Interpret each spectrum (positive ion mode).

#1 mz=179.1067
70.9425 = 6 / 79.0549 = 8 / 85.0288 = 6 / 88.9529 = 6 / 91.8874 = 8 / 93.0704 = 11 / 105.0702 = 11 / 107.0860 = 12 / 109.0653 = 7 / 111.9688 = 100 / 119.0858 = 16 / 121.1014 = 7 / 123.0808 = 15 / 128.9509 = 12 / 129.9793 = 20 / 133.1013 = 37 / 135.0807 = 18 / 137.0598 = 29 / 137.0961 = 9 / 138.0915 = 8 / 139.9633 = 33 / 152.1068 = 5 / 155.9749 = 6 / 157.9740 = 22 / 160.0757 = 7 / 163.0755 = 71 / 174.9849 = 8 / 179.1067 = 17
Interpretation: C11H15O2+; most likely C11H14O2 as [M+H]+. No structure assigned. (p = 0.76). Retention time: 143 s.
Fragment ions: m/z 79.0549 C6H7+ | m/z 85.0288 C4H5O2+ loss of C7H10 | m/z 93.0704 C7H9+ loss of C4H6O2 | m/z 105.0702 C8H9+ loss of C3H6O2 | m/z 107.0860 C8H11+ loss of C3H4O2 | m/z 109.0653 C7H9O+ loss of C4H6O | m/z 119.0858 C9H11+ loss of C2H4O2 | m/z 121.1014 C9H13+ loss of C2H2O2 | m/z 123.0808 C8H11O+ loss of C3H4O | m/z 133.1013 C10H13+ loss of CH2O2 | m/z 135.0807 C9H11O+ loss of C2H4O | m/z 137.0598 C8H9O2+ loss of C3H6 | m/z 137.0961 C9H13O+ loss of C2H2O | m/z 163.0755 C10H11O2+ loss of CH4 | m/z 179.1067 precursor

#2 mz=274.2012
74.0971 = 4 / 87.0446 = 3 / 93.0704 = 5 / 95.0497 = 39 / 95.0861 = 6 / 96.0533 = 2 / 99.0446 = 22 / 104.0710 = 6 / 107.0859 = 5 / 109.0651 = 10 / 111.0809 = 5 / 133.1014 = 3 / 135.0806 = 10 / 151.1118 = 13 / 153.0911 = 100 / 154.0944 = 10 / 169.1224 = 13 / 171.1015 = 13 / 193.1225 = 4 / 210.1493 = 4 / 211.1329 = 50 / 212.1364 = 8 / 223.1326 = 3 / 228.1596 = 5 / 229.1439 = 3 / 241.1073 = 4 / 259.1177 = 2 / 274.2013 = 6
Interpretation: Tentative composition C14H28NO4+. (p = 0.72). Retention time: 137 s.
Fragment ions: m/z 93.0704 C7H9+ | m/z 95.0497 C6H7O+ | m/z 95.0861 C7H11+ | m/z 99.0446 C5H7O2+ | m/z 107.0859 C8H11+ | m/z 109.0651 C7H9O+ | m/z 111.0809 C7H11O+ | m/z 135.0806 C9H11O+ | m/z 169.1224 C10H17O2+ | m/z 171.1015 C9H15O3+ | m/z 211.1329 C12H19O3+ loss of C2H9NO | m/z 228.1596 C12H22NO3+ loss of C2H6O | m/z 274.2013 precursor

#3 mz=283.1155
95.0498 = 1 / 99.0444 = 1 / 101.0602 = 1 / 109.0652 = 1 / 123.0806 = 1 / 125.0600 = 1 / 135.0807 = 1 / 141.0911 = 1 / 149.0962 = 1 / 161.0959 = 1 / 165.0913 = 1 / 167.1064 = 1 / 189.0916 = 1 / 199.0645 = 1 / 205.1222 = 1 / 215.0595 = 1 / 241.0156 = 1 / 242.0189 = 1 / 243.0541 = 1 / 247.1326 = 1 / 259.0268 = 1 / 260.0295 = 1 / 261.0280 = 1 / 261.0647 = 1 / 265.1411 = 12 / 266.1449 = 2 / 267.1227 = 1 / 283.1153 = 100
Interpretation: The ion is C12H20NaO6+. This ion alone may not settle the call. Retention time: 145 s.

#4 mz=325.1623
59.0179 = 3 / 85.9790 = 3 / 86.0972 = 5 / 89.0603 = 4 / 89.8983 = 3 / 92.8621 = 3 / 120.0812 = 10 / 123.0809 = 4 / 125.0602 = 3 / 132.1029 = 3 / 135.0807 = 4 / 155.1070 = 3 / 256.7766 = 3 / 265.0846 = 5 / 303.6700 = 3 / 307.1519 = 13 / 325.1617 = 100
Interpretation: Precursor loses H2O to 307.1519. Low-mass fragments fit 155.1070 C9H15O2+, 135.0807 C9H11O+, 125.0602 C7H9O2+, 123.0809 C8H11O+, 120.0812 C8H10N+, 89.0603 C4H9O2+. Commonly read as 120.0812 (phenylalanine immonium), 89.0603 (polyethylene glycol unit), though other structures fit. Retention time: 142 s.

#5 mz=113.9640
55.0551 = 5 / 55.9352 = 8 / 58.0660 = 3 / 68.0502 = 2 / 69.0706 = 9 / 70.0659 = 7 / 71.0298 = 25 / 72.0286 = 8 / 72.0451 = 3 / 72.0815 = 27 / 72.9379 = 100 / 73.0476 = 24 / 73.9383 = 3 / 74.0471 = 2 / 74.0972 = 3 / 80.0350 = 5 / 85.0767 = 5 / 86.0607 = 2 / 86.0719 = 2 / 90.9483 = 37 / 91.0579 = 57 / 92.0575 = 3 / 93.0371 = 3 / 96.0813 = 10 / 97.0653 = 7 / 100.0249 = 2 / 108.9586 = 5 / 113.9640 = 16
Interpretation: Probably not a sample metabolite as such: iron adduct ion, FeC2H4NO+. (p = 0.97). Retention time: 133 s.

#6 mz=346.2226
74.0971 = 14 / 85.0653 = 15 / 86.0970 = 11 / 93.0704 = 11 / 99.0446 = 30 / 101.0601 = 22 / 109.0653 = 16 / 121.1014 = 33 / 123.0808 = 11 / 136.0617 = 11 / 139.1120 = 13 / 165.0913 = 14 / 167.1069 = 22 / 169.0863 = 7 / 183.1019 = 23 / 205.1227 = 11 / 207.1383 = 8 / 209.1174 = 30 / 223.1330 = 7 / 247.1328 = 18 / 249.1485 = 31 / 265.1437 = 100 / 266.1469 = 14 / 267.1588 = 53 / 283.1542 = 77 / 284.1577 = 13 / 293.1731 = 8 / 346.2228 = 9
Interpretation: C17H32NO6+; most likely C17H28O6 as [M+NH4]+. No structure assigned. (p = 0.76). Retention time: 140 s.
Fragment ions: m/z 85.0653 C5H9O+ | m/z 93.0704 C7H9+ | m/z 99.0446 C5H7O2+ | m/z 101.0601 C5H9O2+ | m/z 109.0653 C7H9O+ | m/z 121.1014 C9H13+ | m/z 123.0808 C8H11O+ | m/z 139.1120 C9H15O+ | m/z 165.0913 C10H13O2+ | m/z 167.1069 C10H15O2+ | m/z 169.0863 C9H13O3+ | m/z 183.1019 C10H15O3+ | m/z 247.1328 C15H19O3+ loss of C2H13NO3 | m/z 249.1485 C15H21O3+ loss of C2H11NO3 | m/z 265.1437 C15H21O4+ loss of C2H11NO2 | m/z 267.1588 C15H23O4+ loss of C2H9NO2 | m/z 283.1542 C15H23O5+ loss of C2H9NO | m/z 346.2228 precursor

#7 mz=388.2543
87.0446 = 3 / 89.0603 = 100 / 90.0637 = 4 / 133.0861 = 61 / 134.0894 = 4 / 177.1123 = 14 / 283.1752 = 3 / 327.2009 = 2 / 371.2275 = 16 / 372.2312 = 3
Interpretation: Likely Octaethylene glycol, OCCOCCOCCOCCOCCOCCOCCOCCO (C16H34O9, [M+NH4]+). Likely class: Organooxygen compounds. (p = 0.90). Retention time: 143 s.
Structure candidates for C16H34O9 [M+NH4]+, most likely first: Octaethylene glycol, OCCOCCOCCOCCOCCOCCOCCOCCO (90%) | none of these (10%)
Fragment ions: m/z 89.0603 C4H9O2+ (*CCOCCO) | m/z 133.0861 C6H13O3+ (*CCOCCOCCO) | m/z 177.1123 C8H17O4+ (*CCOCCOCCOCCO) | m/z 371.2275 C16H35O9+ loss of NH3

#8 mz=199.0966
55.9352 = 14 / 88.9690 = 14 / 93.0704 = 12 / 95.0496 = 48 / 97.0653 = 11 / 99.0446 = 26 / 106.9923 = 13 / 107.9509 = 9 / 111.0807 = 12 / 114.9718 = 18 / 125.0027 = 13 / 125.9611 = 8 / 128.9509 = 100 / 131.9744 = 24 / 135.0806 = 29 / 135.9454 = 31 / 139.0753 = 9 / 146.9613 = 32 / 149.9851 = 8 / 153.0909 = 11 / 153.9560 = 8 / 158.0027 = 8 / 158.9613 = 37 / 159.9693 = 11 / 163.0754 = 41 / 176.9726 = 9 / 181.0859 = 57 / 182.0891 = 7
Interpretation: Tentative composition C10H15O4+. Much of the strong signal is not assigned to this ion. Retention time: 134 s.

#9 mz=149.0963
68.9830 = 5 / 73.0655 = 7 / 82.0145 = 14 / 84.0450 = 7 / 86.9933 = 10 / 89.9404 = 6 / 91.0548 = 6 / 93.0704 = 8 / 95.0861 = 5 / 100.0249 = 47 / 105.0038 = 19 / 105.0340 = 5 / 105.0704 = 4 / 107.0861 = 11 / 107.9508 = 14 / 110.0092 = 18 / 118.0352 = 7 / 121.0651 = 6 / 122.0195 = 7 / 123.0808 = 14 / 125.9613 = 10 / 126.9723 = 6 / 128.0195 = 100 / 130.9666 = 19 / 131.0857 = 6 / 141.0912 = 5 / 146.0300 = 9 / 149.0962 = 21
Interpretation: Tentative composition C10H13O+. Much of the strong signal is not assigned to this ion. Retention time: 144 s.

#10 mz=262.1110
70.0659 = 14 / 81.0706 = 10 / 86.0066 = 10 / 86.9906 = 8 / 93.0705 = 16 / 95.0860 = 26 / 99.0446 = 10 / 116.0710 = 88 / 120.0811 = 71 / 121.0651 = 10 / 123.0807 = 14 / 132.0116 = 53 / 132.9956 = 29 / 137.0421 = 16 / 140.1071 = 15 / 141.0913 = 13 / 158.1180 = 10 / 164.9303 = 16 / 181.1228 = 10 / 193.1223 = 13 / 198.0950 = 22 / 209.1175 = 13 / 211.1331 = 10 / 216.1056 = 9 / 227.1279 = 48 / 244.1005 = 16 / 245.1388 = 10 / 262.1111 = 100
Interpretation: C11H20NO4S+; most likely C11H19NO4S as [M+H]+. No structure assigned. Likely class: Carboxylic acids and derivatives. (p = 0.78). Retention time: 141 s.
Structure candidates for C11H19NO4S [M+H]+, most likely first: O=C(O)CCCCCCC1NC(C(=O)O)CS1 (in silico) (20%) | none of these (80%)
Fragment ions: m/z 70.0659 C4H8N+ | m/z 81.0706 C6H9+ | m/z 86.0066 C3H4NS+ | m/z 86.9906 C3H3OS+ | m/z 93.0705 C7H9+ | m/z 95.0860 C7H11+ | m/z 99.0446 C5H7O2+ | m/z 116.0710 C5H10NO2+ | m/z 120.0811 C8H10N+ | m/z 121.0651 C8H9O+ | m/z 123.0807 C8H11O+ | m/z 132.0116 C4H6NO2S+ | m/z 132.9956 C4H5O3S+ | m/z 137.0421 C8H9S+ | m/z 140.1071 C8H14NO+ | m/z 141.0913 C8H13O2+ | m/z 158.1180 C8H16NO2+ | m/z 181.1228 C11H17O2+ loss of H3NO2S | m/z 198.0950 C10H16NOS+ loss of CH2O2 + H2O | m/z 216.1056 C10H18NO2S+ loss of CH2O2 | m/z 244.1005 C11H18NO3S+ loss of H2O | m/z 262.1111 precursor

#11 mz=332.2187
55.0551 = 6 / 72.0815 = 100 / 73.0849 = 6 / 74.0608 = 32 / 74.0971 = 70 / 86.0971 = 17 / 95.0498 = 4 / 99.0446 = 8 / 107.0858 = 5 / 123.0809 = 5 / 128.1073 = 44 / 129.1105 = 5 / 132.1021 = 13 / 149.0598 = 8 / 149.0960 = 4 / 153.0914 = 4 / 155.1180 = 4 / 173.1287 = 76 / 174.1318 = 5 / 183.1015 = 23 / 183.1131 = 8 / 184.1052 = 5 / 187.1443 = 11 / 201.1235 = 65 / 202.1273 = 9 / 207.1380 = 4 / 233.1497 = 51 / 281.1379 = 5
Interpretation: C15H30N3O5+; most likely C15H29N3O5 as [M+H]+. No structure assigned. Likely class: Polypeptides. (p = 0.95). Retention time: 141 s.
Structure candidates for C15H29N3O5 [M+H]+, most likely first: Val-Thr-Leu, CC(C)CC(NC(=O)C(NC(=O)C(N)C(C)C)C(C)O)C(=O)O (16%) | Val-Thr-Ile, CCC(C)C(NC(=O)C(NC(=O)C(N)C(C)C)C(C)O)C(=O)O (6%) | none of these (78%)
Fragment ions: m/z 55.0551 C4H7+ | m/z 72.0815 C4H10N+ | m/z 74.0608 C3H8NO+ | m/z 74.0971 C4H12N+ | m/z 86.0971 C5H12N+ | m/z 99.0446 C5H7O2+ | m/z 107.0858 C8H11+ | m/z 123.0809 C8H11O+ | m/z 128.1073 C7H14NO+ | m/z 132.1021 C6H14NO2+ | m/z 149.0598 C9H9O2+ | m/z 149.0960 C10H13O+ | m/z 153.0914 C9H13O2+ | m/z 155.1180 C8H15N2O+ | m/z 173.1287 C8H17N2O2+ | m/z 183.1015 C10H15O3+ | m/z 183.1131 C9H15N2O2+ | m/z 187.1443 C9H19N2O2+ | m/z 201.1235 C9H17N2O3+ | m/z 207.1380 C13H19O2+ | m/z 233.1497 C10H21N2O4+ loss of C5H9NO

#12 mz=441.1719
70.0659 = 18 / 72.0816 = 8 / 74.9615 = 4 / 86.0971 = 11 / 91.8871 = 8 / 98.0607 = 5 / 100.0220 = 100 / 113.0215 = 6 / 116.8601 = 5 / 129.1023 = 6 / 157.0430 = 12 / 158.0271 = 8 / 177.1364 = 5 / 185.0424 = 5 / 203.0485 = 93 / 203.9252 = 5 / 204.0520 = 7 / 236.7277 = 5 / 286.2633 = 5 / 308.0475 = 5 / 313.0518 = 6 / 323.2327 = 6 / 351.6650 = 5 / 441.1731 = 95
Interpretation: Low-mass fragments fit 129.1023 C6H13N2O+, 98.0607 C5H8NO+. Retention time: 136 s.

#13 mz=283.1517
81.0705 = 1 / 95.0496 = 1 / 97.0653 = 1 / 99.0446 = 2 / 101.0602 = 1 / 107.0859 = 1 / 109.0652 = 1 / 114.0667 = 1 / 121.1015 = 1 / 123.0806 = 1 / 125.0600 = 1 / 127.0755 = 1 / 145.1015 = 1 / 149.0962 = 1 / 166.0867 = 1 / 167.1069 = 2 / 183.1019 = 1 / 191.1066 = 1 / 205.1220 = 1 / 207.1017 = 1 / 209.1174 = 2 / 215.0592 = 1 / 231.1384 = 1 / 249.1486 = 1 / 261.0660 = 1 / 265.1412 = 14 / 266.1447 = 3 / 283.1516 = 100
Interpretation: C13H24NaO5+; most likely C13H24O5 as [M+Na]+. No structure assigned. (p = 0.80). Retention time: 144 s.
Fragment ions: m/z 81.0705 C6H9+ | m/z 95.0496 C6H7O+ | m/z 97.0653 C6H9O+ | m/z 99.0446 C5H7O2+ | m/z 101.0602 C5H9O2+ | m/z 107.0859 C8H11+ | m/z 109.0652 C7H9O+ | m/z 121.1015 C9H13+ | m/z 123.0806 C8H11O+ | m/z 125.0600 C7H9O2+ | m/z 127.0755 C7H11O2+ | m/z 145.1015 C11H13+ | m/z 149.0962 C10H13O+ | m/z 167.1069 C10H15O2+ | m/z 183.1019 C10H15O3+ | m/z 191.1066 C12H15O2+ loss of CH9NaO3 | m/z 205.1220 C13H17O2+ loss of H7NaO3 | m/z 209.1174 C12H17O3+ loss of CH7NaO2 | m/z 265.1412 C13H22NaO4+ loss of H2O | m/z 283.1516 precursor

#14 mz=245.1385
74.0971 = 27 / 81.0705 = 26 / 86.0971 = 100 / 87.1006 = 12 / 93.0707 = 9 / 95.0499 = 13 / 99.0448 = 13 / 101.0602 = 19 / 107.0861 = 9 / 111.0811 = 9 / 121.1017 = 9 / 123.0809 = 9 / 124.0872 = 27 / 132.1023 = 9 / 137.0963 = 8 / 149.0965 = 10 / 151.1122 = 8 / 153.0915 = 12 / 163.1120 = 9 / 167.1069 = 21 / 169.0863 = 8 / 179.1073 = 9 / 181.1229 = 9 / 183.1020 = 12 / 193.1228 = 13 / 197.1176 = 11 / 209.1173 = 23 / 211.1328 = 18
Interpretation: Precursor loses 2 H2O to 209.1173. Low-mass fragments fit 169.0863 C9H13O3+, 153.0915 C9H13O2+, 151.1122 C10H15O+, 137.0963 C9H13O+, 124.0872 C6H10N3+, 123.0809 C8H11O+, 121.1017 C9H13+, 111.0811 C7H11O+, 107.0861 C8H11+, 101.0602 C5H9O2+, 86.0971 C5H12N+. Commonly read as 86.0971 (leucine or isoleucine immonium), though other structures fit. Retention time: 140 s.

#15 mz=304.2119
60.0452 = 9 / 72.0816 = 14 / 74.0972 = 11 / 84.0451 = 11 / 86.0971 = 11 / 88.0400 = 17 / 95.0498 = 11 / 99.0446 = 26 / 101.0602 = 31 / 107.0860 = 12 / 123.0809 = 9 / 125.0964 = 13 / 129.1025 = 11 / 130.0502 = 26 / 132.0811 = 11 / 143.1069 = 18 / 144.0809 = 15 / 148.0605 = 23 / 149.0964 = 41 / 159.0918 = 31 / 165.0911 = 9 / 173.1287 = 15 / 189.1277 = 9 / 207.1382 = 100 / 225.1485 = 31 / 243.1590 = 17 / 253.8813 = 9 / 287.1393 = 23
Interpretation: Tentative composition C15H30NO5+. This scan alone may not settle the call. (p = 0.80). Retention time: 139 s.
Fragment ions: m/z 95.0498 C6H7O+ | m/z 99.0446 C5H7O2+ | m/z 101.0602 C5H9O2+ | m/z 107.0860 C8H11+ | m/z 123.0809 C8H11O+ | m/z 125.0964 C8H13O+ | m/z 143.1069 C8H15O2+ | m/z 149.0964 C10H13O+ | m/z 165.0911 C10H13O2+ | m/z 189.1277 C13H17O+ | m/z 207.1382 C13H19O2+ loss of C2H11NO3 | m/z 225.1485 C13H21O3+ loss of C2H9NO2 | m/z 243.1590 C13H23O4+ loss of C2H7NO

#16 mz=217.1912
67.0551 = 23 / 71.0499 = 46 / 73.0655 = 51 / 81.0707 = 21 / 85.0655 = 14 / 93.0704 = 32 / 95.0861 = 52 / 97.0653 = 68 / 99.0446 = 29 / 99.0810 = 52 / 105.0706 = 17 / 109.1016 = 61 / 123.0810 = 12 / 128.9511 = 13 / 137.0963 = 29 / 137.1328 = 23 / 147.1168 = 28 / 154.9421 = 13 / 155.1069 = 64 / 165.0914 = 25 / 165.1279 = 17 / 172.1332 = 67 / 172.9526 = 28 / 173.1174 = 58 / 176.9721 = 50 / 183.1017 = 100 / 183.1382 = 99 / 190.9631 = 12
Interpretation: Tentative composition C11H25N2O2+. This ion alone may not settle the call. (p = 0.88). Retention time: 137 s.
Fragment ions: m/z 67.0551 C5H7+ | m/z 71.0499 C4H7O+ | m/z 73.0655 C4H9O+ | m/z 81.0707 C6H9+ | m/z 85.0655 C5H9O+ | m/z 93.0704 C7H9+ | m/z 95.0861 C7H11+ | m/z 97.0653 C6H9O+ | m/z 99.0446 C5H7O2+ | m/z 99.0810 C6H11O+ | m/z 105.0706 C8H9+ | m/z 109.1016 C8H13+ | m/z 137.1328 C10H17+ loss of CH8N2O2 | m/z 172.1332 C9H18NO2+ loss of C2H7N

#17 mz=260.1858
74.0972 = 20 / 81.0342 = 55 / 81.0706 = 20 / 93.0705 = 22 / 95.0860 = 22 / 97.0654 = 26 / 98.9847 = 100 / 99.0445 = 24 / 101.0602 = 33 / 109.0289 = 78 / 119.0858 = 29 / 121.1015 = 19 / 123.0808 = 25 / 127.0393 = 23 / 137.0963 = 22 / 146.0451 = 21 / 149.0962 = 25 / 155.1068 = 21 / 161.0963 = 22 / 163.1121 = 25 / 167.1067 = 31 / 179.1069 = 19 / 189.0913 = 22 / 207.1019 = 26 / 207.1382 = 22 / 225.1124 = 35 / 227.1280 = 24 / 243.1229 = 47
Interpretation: The ion is C13H26NO4+. This scan alone may not settle the call. (p = 0.97). Retention time: 142 s.
Fragment ions: m/z 74.0972 C4H12N+ | m/z 81.0342 C5H5O+ | m/z 81.0706 C6H9+ | m/z 93.0705 C7H9+ | m/z 95.0860 C7H11+ | m/z 97.0654 C6H9O+ | m/z 99.0445 C5H7O2+ | m/z 101.0602 C5H9O2+ | m/z 109.0289 C6H5O2+ | m/z 119.0858 C9H11+ | m/z 121.1015 C9H13+ | m/z 123.0808 C8H11O+ | m/z 127.0393 C6H7O3+ | m/z 137.0963 C9H13O+ | m/z 146.0451 C5H8NO4+ | m/z 149.0962 C10H13O+ | m/z 155.1068 C9H15O2+ | m/z 161.0963 C11H13O+ loss of C2H13NO3 | m/z 163.1121 C11H15O+ loss of C2H11NO3 | m/z 167.1067 C10H15O2+ loss of C3H11NO2 | m/z 179.1069 C11H15O2+ loss of C2H11NO2 | m/z 207.1382 C13H19O2+ loss of 2 H2O + NH3

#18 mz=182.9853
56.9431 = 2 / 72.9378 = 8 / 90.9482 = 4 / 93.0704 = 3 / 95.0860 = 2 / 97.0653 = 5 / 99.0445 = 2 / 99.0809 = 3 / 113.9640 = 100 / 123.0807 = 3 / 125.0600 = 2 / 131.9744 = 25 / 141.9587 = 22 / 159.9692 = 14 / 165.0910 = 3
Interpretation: Reads as inorganic or metal-containing ion. (p = 0.80). Retention time: 135 s.

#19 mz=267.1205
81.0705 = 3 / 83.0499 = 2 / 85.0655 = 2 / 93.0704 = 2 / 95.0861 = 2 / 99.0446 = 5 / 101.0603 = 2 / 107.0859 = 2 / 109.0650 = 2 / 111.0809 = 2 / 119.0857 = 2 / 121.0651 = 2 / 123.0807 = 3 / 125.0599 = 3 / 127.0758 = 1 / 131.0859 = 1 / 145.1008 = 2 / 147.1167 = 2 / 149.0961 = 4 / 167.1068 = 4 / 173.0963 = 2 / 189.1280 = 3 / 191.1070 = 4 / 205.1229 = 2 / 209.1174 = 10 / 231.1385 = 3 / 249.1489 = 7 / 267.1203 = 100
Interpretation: C12H20NaO5+; most likely C12H20O5 as [M+Na]+. No structure assigned. (p = 0.84). Retention time: 140 s.
Fragment ions: m/z 81.0705 C6H9+ | m/z 83.0499 C5H7O+ | m/z 85.0655 C5H9O+ | m/z 93.0704 C7H9+ | m/z 95.0861 C7H11+ | m/z 99.0446 C5H7O2+ | m/z 101.0603 C5H9O2+ | m/z 107.0859 C8H11+ | m/z 109.0650 C7H9O+ | m/z 111.0809 C7H11O+ | m/z 119.0857 C9H11+ | m/z 121.0651 C8H9O+ | m/z 123.0807 C8H11O+ | m/z 125.0599 C7H9O2+ | m/z 127.0758 C7H11O2+ | m/z 131.0859 C10H11+ | m/z 145.1008 C11H13+ | m/z 147.1167 C11H15+ | m/z 149.0961 C10H13O+ | m/z 167.1068 C10H15O2+ | m/z 173.0963 C12H13O+ loss of H7NaO4 | m/z 191.1070 C12H15O2+ loss of H5NaO3 | m/z 209.1174 C12H17O3+ loss of H3NaO2 | m/z 267.1203 precursor

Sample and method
Sample origin: Homo sapiens
Mass spectrometer: Q Exactive
Study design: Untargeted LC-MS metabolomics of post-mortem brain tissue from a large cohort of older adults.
Sample metadata: material: brain tissue
Data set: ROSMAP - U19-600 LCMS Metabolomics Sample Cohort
